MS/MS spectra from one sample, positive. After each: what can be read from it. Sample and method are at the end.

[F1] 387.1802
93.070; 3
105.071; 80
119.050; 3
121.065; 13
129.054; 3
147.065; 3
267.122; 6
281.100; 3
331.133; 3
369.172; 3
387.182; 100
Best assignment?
C22H27O6+; most likely C22H26O6 as [M+H]+. No structure assigned. Estimated probability 0.76. Observed at 39 s.
Peak formulas, by exact mass: 105.071 C8H9+; 121.065 C8H9O+; 267.122 C14H19O5+; 281.100 C14H17O6+; 387.182 precursor
Candidates for C22H26O6 [M+H]+, with the chance of each: Cc1ccc(C2OC3COC(c4ccc(C)cc4)OC3C(C(O)CO)O2)cc1, p=0.51; Cc1ccc(C2OCC(C(O)C(O)C3COC(c4ccc(C)cc4)O3)O2)cc1, p=0.05; other, p=0.44

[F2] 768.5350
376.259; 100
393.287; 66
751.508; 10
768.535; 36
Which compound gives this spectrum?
Ion formula probably C42H70N7O6+. This ion alone may not settle the call. Estimated probability 0.62. Observed at 45 s.
Peak formulas, by exact mass: 376.259 C21H34N3O3+; 751.508 C42H67N6O6+; 768.535 precursor

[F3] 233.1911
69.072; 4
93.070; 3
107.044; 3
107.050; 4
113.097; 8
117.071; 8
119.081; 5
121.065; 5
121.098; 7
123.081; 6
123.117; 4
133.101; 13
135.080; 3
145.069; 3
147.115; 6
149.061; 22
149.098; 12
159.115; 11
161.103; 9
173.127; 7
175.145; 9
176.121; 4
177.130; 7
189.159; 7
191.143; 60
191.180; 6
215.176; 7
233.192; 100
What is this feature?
By mass alone: 133.101 C10H13+, 123.117 C9H15+, 123.081 C8H11O+, 107.050 C7H7O+, 93.070 C7H9+. Observed at 57 s.

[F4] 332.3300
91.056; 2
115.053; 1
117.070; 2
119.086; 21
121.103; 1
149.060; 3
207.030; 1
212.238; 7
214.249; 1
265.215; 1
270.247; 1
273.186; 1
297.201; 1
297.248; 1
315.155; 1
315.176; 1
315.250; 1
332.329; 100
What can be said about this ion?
Composition C23H42N+; not identified further. A better scan would help confirm this. Estimated probability 0.96. Observed at 74 s.
Peak formulas, by exact mass: 117.070 C9H9+; 119.086 C9H11+; 212.238 C14H30N+; 332.329 precursor

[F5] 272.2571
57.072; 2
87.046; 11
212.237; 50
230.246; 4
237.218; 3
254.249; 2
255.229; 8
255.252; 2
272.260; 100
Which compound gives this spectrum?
Ion formula probably C16H34NO2+. A better scan would help confirm this. Estimated probability 0.82. Observed at 77 s.
Peak formulas, by exact mass: 212.237 C14H30N+; 230.246 C14H32NO+; 254.249 C16H32NO+; 272.260 precursor

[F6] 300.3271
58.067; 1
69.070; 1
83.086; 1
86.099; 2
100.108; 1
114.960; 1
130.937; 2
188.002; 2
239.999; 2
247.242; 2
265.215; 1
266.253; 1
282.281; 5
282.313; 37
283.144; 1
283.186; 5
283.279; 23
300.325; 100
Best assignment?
C19H42NO+; most likely C19H41NO as [M+H]+. No structure assigned. Estimated probability 0.84. Observed at 164 s.
Peak formulas, by exact mass: 282.313 C19H40N+; 300.325 precursor
Candidates for C19H41NO [M+H]+, with the chance of each: CCCCCCCCCCCCCCCC(O)CN(C)C (in silico), p=0.05; 1-aminononadecan-2-ol, CCCCCCCCCCCCCCCCCC(O)CN, p=0.04; 18-(methylamino)octadecan-7-ol, CCCCCCC(O)CCCCCCCCCCCNC, p=0.04; other, p=0.87

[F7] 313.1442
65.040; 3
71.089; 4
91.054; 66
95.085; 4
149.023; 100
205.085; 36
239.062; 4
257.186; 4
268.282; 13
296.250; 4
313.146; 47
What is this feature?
[M+H]+ of C19H20O4; probably Benzyl butyl phthalate, CCCCOC(=O)c1ccccc1C(=O)OCc1ccccc1 or a near isomer. Likely class: Benzene and substituted derivatives. Estimated probability 0.71. Observed at 164 s.
Peak formulas, by exact mass: 91.054 C7H7+; 149.023 C8H5O3+; 205.085 C12H13O3+; 313.146 precursor
Candidates for C19H20O4 [M+H]+, with the chance of each: Benzyl butyl phthalate, CCCCOC(=O)c1ccccc1C(=O)OCc1ccccc1, p=0.71; other, p=0.29

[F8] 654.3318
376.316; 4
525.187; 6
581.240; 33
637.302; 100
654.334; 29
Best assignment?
Tentatively CC(C)(C)c1ccc(OP2(=O)OCC3(CO2)COP(=O)(Oc2ccc(C(C)(C)C)cc2C(C)(C)C)OC3)c(C(C)(C)C)c1 (C33H50O8P2, [M+NH4]+). Estimated probability 0.63. Observed at 166 s.
Peak formulas, by exact mass: 581.240 C29H43O8P2+; 637.302 C33H51O8P2+; 654.334 precursor
Candidates for C33H50O8P2 [M+NH4]+, with the chance of each: CC(C)(C)c1ccc(OP2(=O)OCC3(CO2)COP(=O)(Oc2ccc(C(C)(C)C)cc2C(C)(C)C)OC3)c(C(C)(C)C)c1, p=0.63; other, p=0.37

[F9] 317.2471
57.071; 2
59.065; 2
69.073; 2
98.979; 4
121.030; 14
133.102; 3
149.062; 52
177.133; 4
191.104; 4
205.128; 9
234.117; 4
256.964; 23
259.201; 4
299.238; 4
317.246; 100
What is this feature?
Ion formula probably C21H33O2+. A better scan would help confirm this. Observed at 172 s.

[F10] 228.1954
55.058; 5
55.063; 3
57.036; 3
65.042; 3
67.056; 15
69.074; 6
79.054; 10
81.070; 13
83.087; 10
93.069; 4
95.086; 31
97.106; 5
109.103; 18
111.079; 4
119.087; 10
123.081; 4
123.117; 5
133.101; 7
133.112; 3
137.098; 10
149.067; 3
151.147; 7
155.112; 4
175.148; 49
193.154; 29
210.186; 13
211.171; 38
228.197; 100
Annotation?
Tentatively 13-aminotridec-8-enoic acid, NCCCCC=CCCCCCCC(=O)O or a related isomer (C13H25NO2, [M+H]+). Observed at 182 s.

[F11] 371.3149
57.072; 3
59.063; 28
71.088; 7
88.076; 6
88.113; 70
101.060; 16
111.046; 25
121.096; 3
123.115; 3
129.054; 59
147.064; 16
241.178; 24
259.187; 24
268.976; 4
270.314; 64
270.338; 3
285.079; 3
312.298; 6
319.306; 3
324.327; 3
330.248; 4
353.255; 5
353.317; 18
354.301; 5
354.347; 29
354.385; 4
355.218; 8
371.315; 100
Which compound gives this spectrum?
C22H43O4+; most likely C22H42O4 as [M+H]+. No structure assigned. Observed at 203 s.

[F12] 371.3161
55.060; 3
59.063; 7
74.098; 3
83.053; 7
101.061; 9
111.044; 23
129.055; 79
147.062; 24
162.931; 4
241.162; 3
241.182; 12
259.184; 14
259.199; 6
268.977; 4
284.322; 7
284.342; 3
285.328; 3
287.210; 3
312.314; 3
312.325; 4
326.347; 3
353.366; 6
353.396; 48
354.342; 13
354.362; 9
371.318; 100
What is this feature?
Composition C22H43O4+; not identified further. A better scan would help confirm this. Observed at 237 s.

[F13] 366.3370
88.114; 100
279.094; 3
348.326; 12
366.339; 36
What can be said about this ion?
Ion formula probably C23H44NO2+. The call may need more than this one scan. Much of the strong signal is not assigned to this ion. Observed at 253 s.

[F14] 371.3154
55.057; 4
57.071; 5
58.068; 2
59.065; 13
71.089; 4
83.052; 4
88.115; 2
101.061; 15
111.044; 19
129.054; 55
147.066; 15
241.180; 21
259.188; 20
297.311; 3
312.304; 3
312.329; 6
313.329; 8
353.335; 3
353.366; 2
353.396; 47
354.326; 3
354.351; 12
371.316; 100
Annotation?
Composition C22H43O4+; not identified further. A better scan would help confirm this. Estimated probability 0.97. Observed at 253 s.
Peak formulas, by exact mass: 101.061 C5H9O2+; 111.044 C6H7O2+; 129.054 C6H9O3+; 241.180 C14H25O3+; 259.188 C14H27O4+; 371.316 precursor

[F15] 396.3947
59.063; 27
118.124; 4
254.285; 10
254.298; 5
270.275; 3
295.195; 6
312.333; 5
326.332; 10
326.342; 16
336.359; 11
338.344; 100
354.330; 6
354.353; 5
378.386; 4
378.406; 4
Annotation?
Candidate ion formulas, none certain: C24H50N3O+ 0.37. Observed at 261 s.

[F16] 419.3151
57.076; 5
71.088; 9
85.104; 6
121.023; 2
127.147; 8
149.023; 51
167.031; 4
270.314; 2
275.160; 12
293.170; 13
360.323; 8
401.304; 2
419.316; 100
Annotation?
C26H43O4+; most likely C26H42O4 as [M+H]+. No structure assigned. A better scan would help confirm this. Estimated probability 0.83. Observed at 268 s.
Peak formulas, by exact mass: 127.147 C9H19+; 149.023 C8H5O3+; 419.316 precursor
Candidates for C26H42O4 [M+H]+, with the chance of each: bis(4,5-dimethylheptyl) benzene-1,2-dicarboxylate, CCC(C)C(C)CCCOC(=O)c1ccccc1C(=O)OCCCC(C)C(C)CC, p=0.04; bis(3,4,4-trimethylhexyl) benzene-1,2-dicarboxylate, CCC(C)(C)C(C)CCOC(=O)c1ccccc1C(=O)OCCC(C)C(C)(C)CC, p=0.04; Bis(3,5,5-trimethylhexyl) phthalate, CC(CCOC(=O)c1ccccc1C(=O)OCCC(C)CC(C)(C)C)CC(C)(C)C, p=0.03; other, p=0.89

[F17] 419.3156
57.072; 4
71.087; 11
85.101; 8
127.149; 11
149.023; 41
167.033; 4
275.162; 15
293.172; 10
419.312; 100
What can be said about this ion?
[M+H]+ of C26H42O4; probably Diisononyl phthalate, CC(C)CCCCCCOC(=O)c1ccccc1C(=O)OCCCCCCC(C)C or a near isomer. Likely class: Benzene and substituted derivatives. Estimated probability 0.76. Observed at 283 s.
Peak formulas, by exact mass: 85.101 C6H13+; 127.149 C9H19+; 149.023 C8H5O3+; 167.033 C8H7O4+; 419.312 precursor
Candidates for C26H42O4 [M+H]+, with the chance of each: Diisononyl phthalate, CC(C)CCCCCCOC(=O)c1ccccc1C(=O)OCCCCCCC(C)C, p=0.76; Bis(3,5,5-trimethylhexyl) phthalate, CC(CCOC(=O)c1ccccc1C(=O)OCCC(C)CC(C)(C)C)CC(C)(C)C, p=0.08; other, p=0.16

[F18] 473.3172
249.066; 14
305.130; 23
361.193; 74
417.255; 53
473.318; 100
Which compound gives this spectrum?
Ion formula probably C29H46O3P+. Likely class: Benzene and substituted derivatives. Estimated probability 0.72. Observed at 284 s.
Peak formulas, by exact mass: 249.066 C13H14O3P+; 305.130 C17H22O3P+; 361.193 C21H30O3P+; 417.255 C25H38O3P+; 473.318 precursor
Candidates for C29H45O3P [M+H]+, with the chance of each: CC(C)(C)c1ccc(OP(C)(=O)Oc2ccc(C(C)(C)C)cc2C(C)(C)C)c(C(C)(C)C)c1, p=0.30; bis(2,4-ditert-butylphenyl) methyl phosphite, COP(Oc1ccc(C(C)(C)C)cc1C(C)(C)C)Oc1ccc(C(C)(C)C)cc1C(C)(C)C, p=0.11; Cc1cc(C(C)(C)C)c(OP(O)Oc2ccc(C(C)(C)C)cc2C(C)(C)C)c(C(C)(C)C)c1, p=0.04; Cc1cc(C(C)(C)C)cc(C(C)(C)C)c1OP(O)Oc1ccc(C(C)(C)C)cc1C(C)(C)C, p=0.03; other, p=0.52

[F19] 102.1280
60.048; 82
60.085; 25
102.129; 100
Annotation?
Ion formula probably C6H16N+. Observed at 318 s.

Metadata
Sample origin: Mus musculus
Strain: C57BL/6
Time: 16 weeks of age
Treatment: high-fat diet
Material: dorsal root ganglia
Title: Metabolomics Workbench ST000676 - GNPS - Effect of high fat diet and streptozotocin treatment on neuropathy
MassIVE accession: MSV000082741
